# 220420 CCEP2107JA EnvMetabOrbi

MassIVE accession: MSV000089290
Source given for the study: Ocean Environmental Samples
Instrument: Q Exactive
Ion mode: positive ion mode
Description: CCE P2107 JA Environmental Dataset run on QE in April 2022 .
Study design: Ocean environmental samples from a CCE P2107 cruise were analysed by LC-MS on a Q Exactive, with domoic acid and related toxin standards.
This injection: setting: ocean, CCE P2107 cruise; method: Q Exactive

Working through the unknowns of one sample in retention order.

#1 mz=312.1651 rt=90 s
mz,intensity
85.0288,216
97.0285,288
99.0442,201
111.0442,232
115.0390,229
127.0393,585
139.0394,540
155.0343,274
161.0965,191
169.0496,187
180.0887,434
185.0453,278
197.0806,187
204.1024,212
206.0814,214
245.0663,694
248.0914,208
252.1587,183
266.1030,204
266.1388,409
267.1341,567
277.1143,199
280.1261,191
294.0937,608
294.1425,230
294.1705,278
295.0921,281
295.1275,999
Fragments with one fitting formula: 139.0394 C7H7O3+, 111.0442 C6H7O2+, 99.0442 C5H7O2+, 97.0285 C5H5O2+, 85.0288 C4H5O2+.

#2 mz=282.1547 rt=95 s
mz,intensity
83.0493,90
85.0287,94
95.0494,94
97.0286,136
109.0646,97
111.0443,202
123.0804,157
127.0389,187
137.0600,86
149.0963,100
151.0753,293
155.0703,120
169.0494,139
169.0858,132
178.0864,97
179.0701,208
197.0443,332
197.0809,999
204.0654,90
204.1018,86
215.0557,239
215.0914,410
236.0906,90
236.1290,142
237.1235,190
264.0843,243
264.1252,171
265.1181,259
Tentative composition C11H24NO7+.
Fragment ions: 215.0914: C10H15O5+; 197.0809: C10H13O4+; 179.0701: C10H11O3+; 178.0864: C10H12NO2+; 169.0858: C9H13O3+; 169.0494: C8H9O4+; 155.0703: C8H11O3+; 151.0753: C9H11O2+; 149.0963: C10H13O+; 137.0600: C8H9O2+; 127.0389: C6H7O3+; 123.0804: C8H11O+; 111.0443: C6H7O2+; 109.0646: C7H9O+; 97.0286: C5H5O2+; 95.0494: C6H7O+; 85.0287: C4H5O2+; 83.0493: C5H7O+

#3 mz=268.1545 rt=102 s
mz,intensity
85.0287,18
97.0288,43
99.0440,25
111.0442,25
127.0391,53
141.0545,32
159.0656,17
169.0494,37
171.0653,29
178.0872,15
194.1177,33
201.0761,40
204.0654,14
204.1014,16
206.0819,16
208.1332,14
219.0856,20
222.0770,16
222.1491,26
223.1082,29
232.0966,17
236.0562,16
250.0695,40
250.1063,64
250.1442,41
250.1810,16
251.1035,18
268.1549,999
Mass differences fit H2O to 250.1442, CH2O2 to 222.1491, C2H4O2 to 208.1332. Fragments with one fitting formula: 171.0653 C8H11O4+, 159.0656 C7H11O4+, 141.0545 C7H9O3+, 127.0391 C6H7O3+, 111.0442 C6H7O2+, 99.0440 C5H7O2+, 97.0288 C5H5O2+, 85.0287 C4H5O2+.

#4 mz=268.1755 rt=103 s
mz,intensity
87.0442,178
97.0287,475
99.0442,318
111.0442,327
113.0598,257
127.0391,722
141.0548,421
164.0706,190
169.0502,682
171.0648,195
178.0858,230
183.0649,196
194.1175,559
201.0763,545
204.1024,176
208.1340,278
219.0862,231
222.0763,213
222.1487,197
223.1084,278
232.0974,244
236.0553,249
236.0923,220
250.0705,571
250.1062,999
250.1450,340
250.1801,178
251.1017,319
Tentative composition C11H26NO6+. The call may need more than this one scan.

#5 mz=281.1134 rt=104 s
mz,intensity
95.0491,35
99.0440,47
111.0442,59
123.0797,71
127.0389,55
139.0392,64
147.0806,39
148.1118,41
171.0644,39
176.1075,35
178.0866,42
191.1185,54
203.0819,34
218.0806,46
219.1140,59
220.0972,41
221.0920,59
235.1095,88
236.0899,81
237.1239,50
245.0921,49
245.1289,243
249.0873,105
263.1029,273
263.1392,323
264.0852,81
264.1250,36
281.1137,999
Tentative composition C13H17N2O5+. The call may need more than this one scan.
Fragment ions: 281.1137: C13H17N2O5+ precursor; 263.1029: C13H15N2O4+; 249.0873: C12H13N2O4+; 245.0921: C13H13N2O3+; 237.1239: C12H17N2O3+; 221.0920: C11H13N2O3+; 220.0972: C12H14NO3+; 219.1140: C12H15N2O2+; 218.0806: C12H12NO3+; 203.0819: C11H11N2O2+; 191.1185: C11H15N2O+; 178.0866: C10H12NO2+; 176.1075: C11H14NO+; 171.0644: C8H11O4+; 148.1118: C10H14N+; 147.0806: C10H11O+; 139.0392: C7H7O3+; 127.0389: C6H7O3+; 123.0797: C8H11O+; 111.0442: C6H7O2+; 99.0440: C5H7O2+; 95.0491: C6H7O+

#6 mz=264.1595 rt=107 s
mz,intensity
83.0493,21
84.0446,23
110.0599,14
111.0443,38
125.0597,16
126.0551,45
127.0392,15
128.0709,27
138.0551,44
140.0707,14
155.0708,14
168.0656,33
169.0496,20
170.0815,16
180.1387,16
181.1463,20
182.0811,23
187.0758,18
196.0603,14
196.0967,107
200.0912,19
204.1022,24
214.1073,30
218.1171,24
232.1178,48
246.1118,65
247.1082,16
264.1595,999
Tentative composition C15H22NO3+.
Fragment ions: 264.1595: C15H22NO3+ precursor; 218.1171: C13H16NO2+; 204.1022: C12H14NO2+; 196.0967: C10H14NO3+; 187.0758: C12H11O2+; 182.0811: C9H12NO3+; 180.1387: C11H18NO+; 170.0815: C8H12NO3+; 168.0656: C8H10NO3+; 155.0708: C8H11O3+; 140.0707: C7H10NO2+; 138.0551: C7H8NO2+; 128.0709: C6H10NO2+; 127.0392: C6H7O3+; 126.0551: C6H8NO2+; 125.0597: C7H9O2+; 111.0443: C6H7O2+; 110.0599: C6H8NO+; 84.0446: C4H6NO+; 83.0493: C5H7O+

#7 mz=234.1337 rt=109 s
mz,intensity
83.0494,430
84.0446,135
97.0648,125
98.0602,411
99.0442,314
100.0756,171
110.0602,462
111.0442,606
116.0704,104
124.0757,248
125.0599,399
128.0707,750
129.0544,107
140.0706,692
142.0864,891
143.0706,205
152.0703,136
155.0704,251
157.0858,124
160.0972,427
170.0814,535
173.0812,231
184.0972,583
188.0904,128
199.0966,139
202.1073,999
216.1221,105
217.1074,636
Tentatively N-(4-hydroxy-2,5-dimethoxy-6-methyloxan-3-yl)acetamide, COC1OC(C)C(OC)C(O)C1NC(C)=O or a related isomer (C10H19NO5, [M+H]+). Likely class: Organooxygen compounds.
Fragment ions: 217.1074: C10H17O5+; 202.1073: C9H16NO4+; 199.0966: C10H15O4+; 184.0972: C9H14NO3+; 173.0812: C8H13O4+; 170.0814: C8H12NO3+; 160.0972: C7H14NO3+; 157.0858: C8H13O3+; 155.0704: C8H11O3+; 152.0703: C8H10NO2+; 143.0706: C7H11O3+; 142.0864: C7H12NO2+; 140.0706: C7H10NO2+; 129.0544: C6H9O3+; 128.0707: C6H10NO2+; 125.0599: C7H9O2+; 124.0757: C7H10NO+; 116.0704: C5H10NO2+; 111.0442: C6H7O2+; 110.0602: C6H8NO+; 100.0756: C5H10NO+; 99.0442: C5H7O2+; 98.0602: C5H8NO+; 97.0648: C6H9O+; 84.0446: C4H6NO+; 83.0494: C5H7O+

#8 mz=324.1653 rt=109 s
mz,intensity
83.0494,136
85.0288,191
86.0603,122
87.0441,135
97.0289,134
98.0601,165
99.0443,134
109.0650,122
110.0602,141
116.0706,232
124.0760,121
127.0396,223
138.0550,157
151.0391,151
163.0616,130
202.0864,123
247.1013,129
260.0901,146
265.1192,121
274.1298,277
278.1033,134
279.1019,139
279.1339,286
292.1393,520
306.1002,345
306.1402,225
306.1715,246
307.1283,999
Tentative composition C13H26NO8+. The call may need more than this one scan.
Fragment ions: 292.1393: C12H22NO7+; 274.1298: C12H20NO6+; 260.0901: C11H16O7+•; 151.0391: C8H7O3+; 138.0550: C7H8NO2+; 127.0396: C6H7O3+; 124.0760: C7H10NO+; 116.0706: C5H10NO2+; 110.0602: C6H8NO+; 109.0650: C7H9O+; 99.0443: C5H7O2+; 98.0601: C5H8NO+; 97.0289: C5H5O2+; 87.0441: C4H7O2+; 86.0603: C4H8NO+; 85.0288: C4H5O2+; 83.0494: C5H7O+

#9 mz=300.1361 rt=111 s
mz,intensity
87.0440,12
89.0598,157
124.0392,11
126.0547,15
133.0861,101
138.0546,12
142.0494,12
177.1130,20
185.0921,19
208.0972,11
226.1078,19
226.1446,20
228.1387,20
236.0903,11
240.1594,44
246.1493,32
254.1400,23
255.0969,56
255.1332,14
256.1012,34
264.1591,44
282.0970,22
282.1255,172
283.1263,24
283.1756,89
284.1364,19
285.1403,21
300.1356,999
Mass differences fit H2O to 282.1255. Fragments with one fitting formula: 133.0861 C6H13O3+, 126.0547 C6H8NO2+, 124.0392 C6H6NO2+, 89.0598 C4H9O2+, 87.0440 C4H7O2+. Often a marker: 133.0861 (polyethylene glycol unit), 89.0598 (polyethylene glycol unit); isomers are possible. Formula candidates: C14H23NO4P+ (score 0.77, explains 43%); C15H23ClNO3+ (score 0.20, explains 53%). If right, neutral C14H22NO4P, [M+H]+.

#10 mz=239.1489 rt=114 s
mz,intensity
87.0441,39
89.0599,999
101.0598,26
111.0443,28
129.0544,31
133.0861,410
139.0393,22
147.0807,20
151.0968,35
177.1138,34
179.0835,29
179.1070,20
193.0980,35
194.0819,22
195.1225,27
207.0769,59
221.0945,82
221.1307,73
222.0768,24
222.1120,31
Tentatively pentaethylene glycol, OCCOCCOCCOCCOCCO (C10H22O6, [M+H]+). Likely class: Organooxygen compounds.
Fragment ions: 133.0861: C6H13O3+; 89.0599: C4H9O2+
Ranked candidates for C10H22O6 [M+H]+: pentaethylene glycol, OCCOCCOCCOCCOCCO 67%; something else 33%

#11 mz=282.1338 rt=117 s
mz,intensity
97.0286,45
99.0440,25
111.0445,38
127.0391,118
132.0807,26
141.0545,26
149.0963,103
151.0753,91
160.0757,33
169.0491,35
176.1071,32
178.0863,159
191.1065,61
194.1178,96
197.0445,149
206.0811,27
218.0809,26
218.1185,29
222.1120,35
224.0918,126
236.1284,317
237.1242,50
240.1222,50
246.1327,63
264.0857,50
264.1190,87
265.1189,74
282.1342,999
Tentatively CC(=O)CC(C)NC(Cc1ccc(O)c(O)c1)C(=O)O or a related isomer (C14H19NO5, [M+H]+).
Fragment ions: 282.1342: C14H20NO5+ precursor; 236.1284: C13H18NO3+; 224.0918: C11H14NO4+; 222.1120: C12H16NO3+; 218.1185: C13H16NO2+; 218.0809: C12H12NO3+; 206.0811: C11H12NO3+; 197.0445: C9H9O5+; 194.1178: C11H16NO2+; 191.1065: C12H15O2+; 178.0863: C10H12NO2+; 176.1071: C11H14NO+; 169.0491: C8H9O4+; 160.0757: C10H10NO+; 151.0753: C9H11O2+; 149.0963: C10H13O+; 141.0545: C7H9O3+; 132.0807: C9H10N+; 127.0391: C6H7O3+; 111.0445: C6H7O2+; 99.0440: C5H7O2+; 97.0286: C5H5O2+

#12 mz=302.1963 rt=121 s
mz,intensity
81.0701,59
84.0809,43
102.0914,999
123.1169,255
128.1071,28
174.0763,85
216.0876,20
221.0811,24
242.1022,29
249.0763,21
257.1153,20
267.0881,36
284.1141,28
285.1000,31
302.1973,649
Tentatively CC1(C)CC(OC(=O)CCC(=O)O)CC(C)(C)N1CCO (C15H27NO5, [M+H]+).
Fragment ions: 302.1973: C15H28NO5+ precursor; 174.0763: C7H12NO4+; 123.1169: C9H15+; 102.0914: C5H12NO+; 84.0809: C5H10N+; 81.0701: C6H9+
Ranked candidates for C15H27NO5 [M+H]+: CC1(C)CC(OC(=O)CCC(=O)O)CC(C)(C)N1CCO 62%; CC1(C)CC(O)CC(C)(C)N1CCOC(=O)CCC(=O)O 5%; CCON1C(C)(C)CC(OC(=O)CCC(=O)O)CC1(C)C 4%; CC(O)N1C(C)(C)CC(OC(=O)CCC(=O)O)CC1(C)C 3%; something else 26%

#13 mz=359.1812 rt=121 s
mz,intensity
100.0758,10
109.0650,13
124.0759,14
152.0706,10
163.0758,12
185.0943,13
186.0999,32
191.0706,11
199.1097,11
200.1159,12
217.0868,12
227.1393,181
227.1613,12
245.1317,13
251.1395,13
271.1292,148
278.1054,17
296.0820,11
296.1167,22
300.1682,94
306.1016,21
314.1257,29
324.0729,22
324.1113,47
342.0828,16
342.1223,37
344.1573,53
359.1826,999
Mass differences fit C5H8O4 to 227.1393. Fragments with one fitting formula: 152.0706 C8H10NO2+, 124.0759 C7H10NO+, 109.0650 C7H9O+, 100.0758 C5H10NO+. Formula candidates: C16H27N2O7+ (score 0.28, explains 58%).

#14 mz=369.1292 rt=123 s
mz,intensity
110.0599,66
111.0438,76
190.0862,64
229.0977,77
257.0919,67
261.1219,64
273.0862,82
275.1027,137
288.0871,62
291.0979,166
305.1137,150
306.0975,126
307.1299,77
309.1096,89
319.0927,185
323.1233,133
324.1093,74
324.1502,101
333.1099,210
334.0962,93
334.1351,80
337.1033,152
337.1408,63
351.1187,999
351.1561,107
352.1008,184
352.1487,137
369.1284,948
C16H21N2O8+; most likely C16H20N2O8 as [M+H]+. No structure assigned.
Fragment ions: 369.1284: C16H21N2O8+ precursor; 351.1187: C16H19N2O7+; 337.1033: C15H17N2O7+; 323.1233: C15H19N2O6+; 319.0927: C15H15N2O6+; 307.1299: C15H19N2O5+; 306.0975: C15H16NO6+; 305.1137: C15H17N2O5+; 291.0979: C14H15N2O5+; 288.0871: C15H14NO5+; 275.1027: C14H15N2O4+; 257.0919: C14H13N2O3+; 229.0977: C13H13N2O2+; 190.0862: C11H12NO2+; 111.0438: C6H7O2+; 110.0599: C6H8NO+

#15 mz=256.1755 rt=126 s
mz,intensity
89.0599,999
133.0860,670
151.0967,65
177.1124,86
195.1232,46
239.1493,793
Likely pentaethylene glycol, OCCOCCOCCOCCOCCO (C10H22O6, [M+NH4]+). Likely class: Organooxygen compounds.
Fragment ions: 239.1493: C10H23O6+; 195.1232: C8H19O5+; 177.1124: C8H17O4+; 151.0967: C6H15O4+; 133.0860: C6H13O3+; 89.0599: C4H9O2+
Ranked candidates for C10H22O6 [M+NH4]+: pentaethylene glycol, OCCOCCOCCOCCOCCO 76%; something else 24%

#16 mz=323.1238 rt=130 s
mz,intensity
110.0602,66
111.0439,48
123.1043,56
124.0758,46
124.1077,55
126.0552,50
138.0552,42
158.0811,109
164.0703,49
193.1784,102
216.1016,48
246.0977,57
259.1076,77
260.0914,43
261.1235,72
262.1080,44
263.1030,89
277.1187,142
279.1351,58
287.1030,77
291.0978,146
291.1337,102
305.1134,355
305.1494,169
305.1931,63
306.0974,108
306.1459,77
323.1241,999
C15H19N2O6+; most likely C15H18N2O6 as [M+H]+. No structure assigned.
Fragment ions: 323.1241: C15H19N2O6+ precursor; 306.0974: C15H16NO6+; 305.1134: C15H17N2O5+; 291.0978: C14H15N2O5+; 287.1030: C15H15N2O4+; 279.1351: C14H19N2O4+; 277.1187: C14H17N2O4+; 263.1030: C13H15N2O4+; 262.1080: C14H16NO4+; 261.1235: C14H17N2O3+; 260.0914: C14H14NO4+; 259.1076: C14H15N2O3+; 246.0977: C10H16NO6+; 216.1016: C13H14NO2+; 164.0703: C9H10NO2+; 158.0811: C7H12NO3+; 138.0552: C7H8NO2+; 126.0552: C6H8NO2+; 124.0758: C7H10NO+; 111.0439: C6H7O2+; 110.0602: C6H8NO+

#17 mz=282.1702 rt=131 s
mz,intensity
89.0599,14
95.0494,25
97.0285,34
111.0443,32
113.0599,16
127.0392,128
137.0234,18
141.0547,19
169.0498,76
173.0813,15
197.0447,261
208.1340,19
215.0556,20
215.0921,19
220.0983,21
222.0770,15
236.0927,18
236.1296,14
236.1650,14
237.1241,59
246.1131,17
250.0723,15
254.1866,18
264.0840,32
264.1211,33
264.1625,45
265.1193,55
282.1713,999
Composition C15H24NO4+; not identified further.

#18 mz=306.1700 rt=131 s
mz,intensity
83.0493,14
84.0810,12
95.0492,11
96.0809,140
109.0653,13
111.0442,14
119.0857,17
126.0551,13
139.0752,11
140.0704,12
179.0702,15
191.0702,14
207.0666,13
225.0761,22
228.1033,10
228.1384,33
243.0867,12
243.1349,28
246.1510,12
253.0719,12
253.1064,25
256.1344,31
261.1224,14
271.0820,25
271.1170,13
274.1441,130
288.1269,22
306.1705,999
Tentatively COC1CC=C2CCN3CCCC4(O)COC(=O)C=C4C23C1 or a related isomer (C17H23NO4, [M+H]+).
Fragment ions: 306.1705: C17H24NO4+ precursor; 274.1441: C16H20NO3+; 256.1344: C16H18NO2+; 228.1384: C15H18NO+; 191.0702: C11H11O3+; 179.0702: C10H11O3+; 140.0704: C7H10NO2+; 139.0752: C8H11O2+; 126.0551: C6H8NO2+; 119.0857: C9H11+; 111.0442: C6H7O2+; 109.0653: C7H9O+; 96.0809: C6H10N+; 95.0492: C6H7O+; 84.0810: C5H10N+; 83.0493: C5H7O+
Ranked candidates for C17H23NO4 [M+H]+: COC1CC=C2CCN3CCCC4(O)COC(=O)C=C4C23C1 19%; something else 81%

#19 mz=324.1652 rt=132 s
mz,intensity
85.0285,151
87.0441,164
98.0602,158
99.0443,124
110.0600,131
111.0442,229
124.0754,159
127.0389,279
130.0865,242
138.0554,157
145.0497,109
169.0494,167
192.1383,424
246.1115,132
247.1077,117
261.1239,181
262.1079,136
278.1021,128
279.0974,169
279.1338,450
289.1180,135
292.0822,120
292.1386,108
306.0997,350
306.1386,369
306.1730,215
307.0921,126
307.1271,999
Tentative composition C13H26NO8+. The call may need more than this one scan.
